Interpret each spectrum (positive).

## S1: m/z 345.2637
81.0701 <33> <C6H9+>
85.1013 <53> <C6H13+>
93.0699 <27> <C7H9+>
95.0856 <40> <C7H11+>
107.0856 <26> <C8H11+>
113.0961 <55> <C7H13O+>
121.1012 <47> <C9H13+>
139.1118 <37> <C9H15O+>
149.0962 <25> <C10H13O+>
165.1275 <25> <C11H17O+>
185.1173 <21> <C10H17O3+>
277.2164 <100> <C18H29O2+>
295.2270 <49> <C18H31O3+>
309.2426 <35> <C19H33O3+>
-> Tentatively the lipid FA 18:1;O3 methyl ester (C19H36O5, [M+H]+). Eluted at 9.8 min.

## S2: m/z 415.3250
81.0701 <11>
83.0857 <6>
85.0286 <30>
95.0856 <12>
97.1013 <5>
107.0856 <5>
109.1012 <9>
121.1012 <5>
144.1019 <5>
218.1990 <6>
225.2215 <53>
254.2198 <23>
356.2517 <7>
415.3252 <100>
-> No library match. Formula: undetermined. Precursor loses C3H9N to 356.2517. By mass alone: 144.1019 C7H14NO2+, 121.1012 C9H13+, 109.1012 C8H13+, 107.0856 C8H11+, 97.1013 C7H13+, 95.0856 C7H11+, 85.0286 C4H5O2+, 83.0857 C6H11+, 81.0701 C6H9+. Eluted at 9.6 min.

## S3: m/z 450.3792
83.0494 <10> <C5H7O+>
101.0596 <6> <C5H9O2+>
107.0857 <6> <C8H11+>
111.0443 <6> <C6H7O2+>
119.0852 <5> <C9H11+>
145.1013 <5> <C11H13+>
212.2374 <88> <C14H30N+>
215.1281 <7> <C11H19O4+>
256.2635 <7> <C16H34NO+>
369.2044 <5>
387.2200 <5>
415.2083 <7>
433.2297 <5>
450.3798 <100> <C24H52NO6+ precursor>
-> Tentative composition C24H52NO6+. This ion alone may not settle the call. Eluted at 9.1 min.

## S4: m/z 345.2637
81.0701 <48> <C6H9+>
85.1014 <50> <C6H13+>
93.0700 <37> <C7H9+>
95.0856 <71> <C7H11+>
107.0857 <33> <C8H11+>
113.0962 <57> <C7H13O+>
121.1013 <75> <C9H13+>
139.1120 <50> <C9H15O+>
147.1171 <37> <C11H15+>
149.0963 <31> <C10H13O+>
165.1277 <36> <C11H17O+>
277.2166 <100> <C18H29O2+>
295.2269 <36> <C18H31O3+>
309.2433 <57> <C19H33O3+>
-> Tentatively the lipid FA 18:1;O3 methyl ester (C19H36O5, [M+H]+). Eluted at 10.3 min.

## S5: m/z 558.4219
97.0651 <8> <C6H9O+>
99.0443 <12> <C5H7O2+>
99.0807 <10> <C6H11O+>
107.0856 <11> <C8H11+>
115.0755 <29> <C6H11O2+>
117.0912 <100> <C6H13O2+>
119.0858 <8> <C9H11+>
135.0808 <8> <C9H11O+>
147.1171 <10> <C11H15+>
175.1331 <46> <C9H19O3+>
233.1751 <20> <C12H25O4+>
466.2728 <20>
522.3024 <10>
540.3099 <94>
-> Likely PPG (9), CC(O)COC(C)COC(C)COC(C)COC(C)COC(C)COC(C)COC(C)COC(C)CO or a close isomer (C27H56O10, [M+NH4]+). Class: Organooxygen compounds. Eluted at 8.7 min.
Candidates for C27H56O10 [M+NH4]+, with the chance of each: PPG (9), CC(O)COC(C)COC(C)COC(C)COC(C)COC(C)COC(C)COC(C)COC(C)CO (37%); none of these (63%)

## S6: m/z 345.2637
81.0701 <29> <C6H9+>
85.1013 <26> <C6H13+>
93.0700 <27> <C7H9+>
95.0856 <51> <C7H11+>
107.0856 <24> <C8H11+>
113.0962 <39> <C7H13O+>
121.1013 <42> <C9H13+>
139.1118 <31> <C9H15O+>
147.1169 <25> <C11H15+>
149.0963 <18> <C10H13O+>
165.1275 <26> <C11H17O+>
277.2165 <100> <C18H29O2+>
295.2269 <26> <C18H31O3+>
309.2428 <49> <C19H33O3+>
-> Tentatively the lipid FA 18:1;O3 methyl ester (C19H36O5, [M+H]+). Eluted at 10.0 min.

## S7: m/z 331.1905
81.0701 <45> <C6H9+>
93.0699 <37> <C7H9+>
95.0856 <62> <C7H11+>
107.0856 <45> <C8H11+>
109.1013 <43> <C8H13+>
121.1013 <59> <C9H13+>
147.1170 <37> <C11H15+>
163.1481 <68> <C12H19+>
271.2422 <100>
277.2169 <40>
285.1845 <36> <C19H25O2+>
295.2271 <60>
313.1796 <55> <C20H25O3+>
331.1897 <100> <C20H27O4+ precursor>
-> The ion is C20H27O4+. Eluted at 9.3 min.

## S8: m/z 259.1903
83.0492 <12> <C5H7O+>
101.0596 <76> <C5H9O2+>
111.0439 <100> <C6H7O2+>
129.0544 <77> <C6H9O3+>
147.0650 <28> <C6H11O4+>
-> Likely Mono(2-ethylhexyl) adipate, CCCCC(CC)COC(=O)CCCCC(=O)O or a close isomer (C14H26O4, [M+H]+). Class: Fatty Acyls. Eluted at 10.1 min.
Candidates for C14H26O4 [M+H]+, with the chance of each: Mono(2-ethylhexyl) adipate, CCCCC(CC)COC(=O)CCCCC(=O)O (20%); Diisobutyl adipate, CC(C)COC(=O)CCCCC(=O)OCC(C)C (4%); none of these (76%)

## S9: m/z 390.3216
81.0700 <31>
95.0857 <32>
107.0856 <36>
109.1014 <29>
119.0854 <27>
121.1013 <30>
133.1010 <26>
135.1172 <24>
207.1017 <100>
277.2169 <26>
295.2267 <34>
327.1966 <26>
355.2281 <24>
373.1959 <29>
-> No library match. Tentative formulas, best first: C21H44NO5+ (score 0.69, explains 81%). Assuming C21H44NO5+: peaks explained: 295.2267 C18H31O3+, 277.2169 C18H29O2+, 135.1172 C10H15+, 133.1010 C10H13+, 121.1013 C9H13+, 119.0854 C9H11+, 109.1014 C8H13+, 107.0856 C8H11+, 95.0857 C7H11+, 81.0700 C6H9+. Eluted at 10.1 min.

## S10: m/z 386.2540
87.0442 <36> <C4H7O2+>
89.0599 <2>
107.0855 <1>
121.0648 <30> <C8H9O+>
133.0859 <3>
135.0806 <3>
158.1179 <1>
161.0960 <1>
163.0755 <10> <C10H11O2+>
177.1275 <50> <C12H17O+ (piece *Cc1cc(C)c(O)c(C(C)(C)C)c1)>
207.1017 <100> <C12H15O3+>
219.1382 <2>
263.1644 <20>
313.1647 <15> <C16H25O6+ (piece *c1cc(CCC(=O)OCCOCCOCCO)cc(C)c1O)>
-> Likely Cc1cc(CCC(=O)OCCOCCOCCO)cc(C(C)(C)C)c1O (C20H32O6, [M+NH4]+). Class: Benzene and substituted derivatives. Eluted at 9.0 min.
Candidates for C20H32O6 [M+NH4]+, with the chance of each: Cc1cc(CCC(=O)OCCOCCOCCO)cc(C(C)(C)C)c1O (80%); none of these (20%)

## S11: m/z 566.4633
87.0443 <2> <C4H7O2+>
88.0759 <4> <C4H10NO+>
89.0599 <4>
101.0599 <1> <C5H9O2+>
102.0915 <1> <C5H12NO+>
114.0915 <5> <C6H12NO+>
132.1021 <11> <C6H14NO2+>
155.0705 <6> <C8H11O3+>
176.1284 <1> <C8H18NO3+>
284.2952 <11> <C18H38NO+>
302.3055 <2> <C18H40NO2+>
370.2444 <2> <C16H36NO8+>
522.4382 <2> <C28H60NO7+>
566.4633 <100> <C30H64NO8+ precursor>
-> Tentative composition C30H64NO8+. This ion alone may not settle the call. Eluted at 9.5 min.

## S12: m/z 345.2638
81.0700 <34> <C6H9+>
85.1013 <32> <C6H13+>
93.0699 <29> <C7H9+>
95.0856 <42> <C7H11+>
113.0961 <31> <C7H13O+>
121.1012 <71> <C9H13+>
139.1118 <59> <C9H15O+>
147.1169 <24> <C11H15+>
165.1274 <25> <C11H17O+>
183.1380 <27> <C11H19O2+>
217.1435 <30> <C11H21O4+>
277.2164 <100> <C18H29O2+>
295.2269 <33> <C18H31O3+>
309.2426 <51> <C19H33O3+>
-> Tentatively the lipid FA 18:1;O3 methyl ester (C19H36O5, [M+H]+). Eluted at 9.7 min.

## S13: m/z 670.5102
84.0810 <4> <C5H10N+>
86.0966 <6> <C5H12N+>
89.0598 <4> <C4H9O2+>
114.0913 <4> <C6H12NO+>
176.1284 <4> <C8H18NO3+>
190.1439 <4> <C9H20NO3+>
212.2376 <4> <C14H30N+>
238.2527 <4> <C16H32N+>
240.2685 <4> <C16H34N+>
256.2637 <8> <C16H34NO+>
300.2899 <22> <C18H38NO2+>
344.3163 <63> <C20H42NO3+>
564.4478 <18> <C30H62NO8+>
670.5106 <100> <C34H72NO11+ precursor>
-> C34H72NO11+; most likely C34H71NO11 as [M+H]+. No structure assigned. Eluted at 8.9 min.
Candidates for C34H71NO11 [M+H]+, with the chance of each: CCCCCCCCCCCCN(CCOCCOCCO)CCOCCOCCOCCOCCOCCOCCOCCO (in silico) (19%); none of these (81%)

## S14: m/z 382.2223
83.0857 <47> <C6H11+>
89.0598 <45> <C4H9O2+>
117.0911 <44> <C6H13O2+>
135.1015 <36> <C6H15O3+>
187.1481 <34> <C14H19+>
243.1746 <54> <C17H23O+>
269.1539 <38> <C18H21O2+>
287.1641 <41> <C18H23O3+>
319.1907 <33> <C19H27O4+>
320.1283 <100>
333.1696 <50> <C19H25O5+>
347.1849 <44> <C20H27O5+>
364.1187 <44>
365.1956 <36> <C20H29O6+>
-> C20H32NO6+; most likely C20H28O6 as [M+NH4]+. No structure assigned. A better scan would help confirm this. Eluted at 9.2 min.

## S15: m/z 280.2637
81.0701 <100> <C6H9+>
83.0858 <49> <C6H11+>
93.0700 <31> <C7H9+>
95.0856 <98> <C7H11+>
97.1013 <38> <C7H13+>
109.1013 <74> <C8H13+>
121.1013 <37> <C9H13+>
123.1168 <42> <C9H15+>
133.1013 <46> <C10H13+>
147.1170 <33> <C11H15+>
161.1328 <30>
245.2268 <88> <C18H29+>
263.2372 <72> <C18H31O+>
280.2635 <61> <C18H34NO+ precursor>
-> Probably FA 18:2 amide, C18H33NO, as [M+H]+. Eluted at 10.5 min.

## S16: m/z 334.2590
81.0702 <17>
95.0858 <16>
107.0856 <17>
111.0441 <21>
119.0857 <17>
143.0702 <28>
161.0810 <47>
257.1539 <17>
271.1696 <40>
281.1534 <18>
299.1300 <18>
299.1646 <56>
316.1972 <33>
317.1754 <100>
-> Tentative composition C17H36NO5+. Eluted at 8.8 min.

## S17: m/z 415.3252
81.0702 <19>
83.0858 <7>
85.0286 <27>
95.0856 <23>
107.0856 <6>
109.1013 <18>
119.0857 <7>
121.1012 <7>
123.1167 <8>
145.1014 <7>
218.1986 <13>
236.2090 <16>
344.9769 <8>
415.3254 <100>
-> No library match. Formula: undetermined. By mass alone: 145.1014 C11H13+, 123.1167 C9H15+, 121.1012 C9H13+, 119.0857 C9H11+, 109.1013 C8H13+, 107.0856 C8H11+, 95.0856 C7H11+, 85.0286 C4H5O2+, 83.0858 C6H11+, 81.0702 C6H9+. Eluted at 9.5 min.

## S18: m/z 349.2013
95.0856 <37> <C7H11+>
109.1013 <26> <C8H13+>
119.0856 <31> <C9H11+>
121.1012 <35> <C9H13+>
145.1013 <33> <C11H13+>
171.1169 <26> <C13H15+>
187.1126 <26> <C13H15O+>
271.1685 <34>
285.1841 <29>
296.2303 <26>
313.1795 <33> <C20H25O3+>
331.1894 <51>
332.1934 <40>
349.2000 <100> <C20H29O5+ precursor>
-> C20H29O5+; most likely C20H28O5 as [M+H]+. No structure assigned. Eluted at 9.1 min.

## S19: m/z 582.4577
84.0809 <3> <C5H10N+>
86.0965 <3> <C5H12N+>
89.0598 <4> <C4H9O2+>
114.0914 <4> <C6H12NO+>
212.2373 <3> <C14H30N+>
234.1700 <2> <C11H24NO4+>
238.2531 <3> <C16H32N+>
240.2687 <4> <C16H34N+>
256.2636 <5> <C16H34NO+>
300.2899 <5> <C18H38NO2+>
344.3162 <3> <C20H42NO3+>
388.3423 <41> <C22H46NO4+>
432.3685 <29> <C24H50NO5+>
582.4579 <100> <C30H64NO9+ precursor>
-> Tentative composition C30H64NO9+. Eluted at 8.9 min.
Candidates for C30H63NO9 [M+H]+, with the chance of each: CCCCCCCCCCCCN(CCOCCOCCOCCO)CCOCCOCCOCCOCCO (in silico) (22%); none of these (78%)

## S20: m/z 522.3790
83.0493 <100> <C5H7O+>
87.0442 <8> <C4H7O2+>
89.0421 <10>
101.0598 <47> <C5H9O2+>
115.0755 <8> <C6H11O2+>
119.0704 <8> <C5H11O3+>
155.0704 <4>
169.0861 <17> <C9H13O3+>
183.1019 <7> <C10H15O3+>
187.0967 <7> <C9H15O4+>
201.1121 <6> <C10H17O4+>
236.1495 <5> <C10H22NO5+>
287.1487 <4> <C14H23O6+>
522.3778 <33> <C30H52NO6+ precursor>
-> Tentative composition C30H52NO6+. Eluted at 9.9 min.

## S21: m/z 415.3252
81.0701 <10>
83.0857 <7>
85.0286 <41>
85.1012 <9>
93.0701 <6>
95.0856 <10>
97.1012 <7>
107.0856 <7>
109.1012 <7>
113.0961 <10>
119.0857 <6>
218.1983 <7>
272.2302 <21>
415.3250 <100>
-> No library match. Formula: undetermined. By mass alone: 119.0857 C9H11+, 113.0961 C7H13O+, 109.1012 C8H13+, 107.0856 C8H11+, 97.1012 C7H13+, 95.0856 C7H11+, 93.0701 C7H9+, 85.1012 C6H13+, 85.0286 C4H5O2+, 83.0857 C6H11+, 81.0701 C6H9+. Eluted at 9.0 min.

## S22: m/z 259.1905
83.0493 <14> <C5H7O+>
101.0597 <89> <C5H9O2+>
111.0440 <88> <C6H7O2+>
129.0546 <100> <C6H9O3+>
147.0652 <79> <C6H11O4+>
241.1589 <1>
-> Likely Mono(2-ethylhexyl) adipate, CCCCC(CC)COC(=O)CCCCC(=O)O or a close isomer (C14H26O4, [M+H]+). Class: Fatty Acyls. Eluted at 10.3 min.
Candidates for C14H26O4 [M+H]+, with the chance of each: Mono(2-ethylhexyl) adipate, CCCCC(CC)COC(=O)CCCCC(=O)O (20%); Diisobutyl adipate, CC(C)COC(=O)CCCCC(=O)OCC(C)C (4%); none of these (76%)

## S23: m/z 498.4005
83.0857 <6> <C6H11+>
85.1014 <48> <C6H13+>
87.0442 <7> <C4H7O2+>
89.0598 <100> <C4H9O2+>
99.1169 <4>
117.0911 <10> <C6H13O2+>
131.1068 <7> <C7H15O2+>
133.0860 <18> <C6H13O3+>
141.1639 <5> <C10H21+>
177.1123 <10> <C8H17O4+>
185.1901 <5> <C12H25O+>
229.2165 <22> <C14H29O2+>
273.2426 <8> <C16H33O3+>
481.3741 <6> <C25H53O8+>
-> Tentatively CCCCCCCCCCCOCCOCCOCCOCCOCCOCCOCCO or a related isomer (C25H52O8, [M+NH4]+). Class: Organooxygen compounds. Eluted at 10.6 min.

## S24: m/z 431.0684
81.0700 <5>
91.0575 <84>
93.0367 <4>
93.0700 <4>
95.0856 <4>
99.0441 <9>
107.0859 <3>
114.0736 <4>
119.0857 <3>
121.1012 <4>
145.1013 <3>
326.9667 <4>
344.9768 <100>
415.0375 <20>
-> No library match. Formula: undetermined. By mass alone: 99.0441 C5H7O2+, 81.0700 C6H9+. Eluted at 9.9 min.

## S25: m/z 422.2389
83.0493 <67> <C5H7O+>
87.0442 <55> <C4H7O2+>
97.0649 <94> <C6H9O+>
101.0598 <100> <C5H9O2+>
115.0755 <42> <C6H11O2+>
119.0704 <42> <C5H11O3+>
129.0911 <24> <C7H13O2+>
155.0704 <41> <C8H11O3+>
169.0861 <14> <C9H13O3+>
173.0811 <18> <C8H13O4+>
183.1018 <29> <C10H15O3+>
187.0967 <22> <C9H15O4+>
201.1118 <12> <C10H17O4+>
205.1071 <24> <C9H17O5+>
-> C19H36NO9+; most likely C19H32O9 as [M+NH4]+. No structure assigned. A better scan would help confirm this. Eluted at 9.2 min.

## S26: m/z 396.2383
89.0598 <10>
117.0911 <100> <C6H13O2+>
143.0857 <88> <C11H11+>
171.1169 <25> <C13H15+>
189.0913 <10> <C12H13O2+>
199.1118 <18> <C14H15O+>
215.1070 <13> <C14H15O2+>
217.1230 <10> <C14H17O2+>
227.1070 <52>
271.1330 <15>
329.1749 <11> <C20H25O4+>
333.2068 <9> <C20H29O4+>
361.2012 <26> <C21H29O5+>
379.2144 <9>
-> C21H34NO6+; most likely C21H30O6 as [M+NH4]+. No structure assigned. Eluted at 9.5 min.

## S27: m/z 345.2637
81.0701 <55> <C6H9+>
93.0700 <41> <C7H9+>
95.0856 <58> <C7H11+>
107.0856 <41> <C8H11+>
109.1013 <36> <C8H13+>
119.0856 <34> <C9H11+>
121.1013 <54> <C9H13+>
135.1170 <35> <C10H15+>
137.0598 <45> <C8H9O2+>
147.1168 <32> <C11H15+>
277.2163 <90> <C18H29O2+>
278.1834 <100>
295.2270 <50> <C18H31O3+>
296.1942 <44>
-> The ion is C19H37O5+. Eluted at 10.1 min.

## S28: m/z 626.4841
84.0809 <3> <C5H10N+>
86.0965 <5> <C5H12N+>
89.0598 <4> <C4H9O2+>
114.0915 <5> <C6H12NO+>
176.1282 <3> <C8H18NO3+>
184.0734 <10> <C9H12O4+•>
190.1437 <4> <C9H20NO3+>
238.2529 <4> <C16H32N+>
240.2683 <3> <C16H34N+>
256.2635 <3> <C16H34NO+>
300.2898 <4> <C18H38NO2+>
344.3162 <68> <C20H42NO3+>
520.4211 <23> <C28H58NO7+>
626.4840 <100> <C32H68NO10+ precursor>
-> Tentative composition C32H68NO10+. Eluted at 8.8 min.
Candidates for C32H67NO10 [M+H]+, with the chance of each: CCCCCCCCCCCCN(CCOCCOCCO)CCOCCOCCOCCOCCOCCOCCO (in silico) (19%); none of these (81%)

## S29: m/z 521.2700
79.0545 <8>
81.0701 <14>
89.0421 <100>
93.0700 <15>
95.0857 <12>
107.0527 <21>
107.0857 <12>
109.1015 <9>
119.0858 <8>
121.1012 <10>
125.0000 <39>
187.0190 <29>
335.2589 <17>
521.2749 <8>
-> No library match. Tentative formulas, best first: C25H46O7PS+ (score 0.08, explains 100%). By mass alone: 121.1012 C9H13+, 119.0858 C9H11+, 109.1015 C8H13+, 107.0857 C8H11+, 95.0857 C7H11+, 93.0700 C7H9+, 81.0701 C6H9+, 79.0545 C6H7+. Eluted at 9.9 min.

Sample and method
Source given for the study: environmental samples
Acquired on: Q Exactive
Study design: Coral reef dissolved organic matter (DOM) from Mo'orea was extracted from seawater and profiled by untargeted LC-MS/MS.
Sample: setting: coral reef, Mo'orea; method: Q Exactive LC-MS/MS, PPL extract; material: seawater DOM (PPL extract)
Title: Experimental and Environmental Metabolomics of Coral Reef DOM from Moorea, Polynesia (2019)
